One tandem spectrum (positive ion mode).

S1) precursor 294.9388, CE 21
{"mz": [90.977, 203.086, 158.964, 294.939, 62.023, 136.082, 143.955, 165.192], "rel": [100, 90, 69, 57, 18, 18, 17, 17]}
Likely salt cluster ion: C4H4O8Na5+. Observed at 1712 s.

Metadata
Sample origin: Homo sapiens; human cytomegalovirus
MS platform: Thermo Orbitrap Exploris 240
Dose: 100 ug/mL
Treatment: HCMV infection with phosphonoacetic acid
Material: cultured primary fibroblast cells
Strain: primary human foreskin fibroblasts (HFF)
Method: positive mode, reversed phase C18
Time: 72 hours post infection
Data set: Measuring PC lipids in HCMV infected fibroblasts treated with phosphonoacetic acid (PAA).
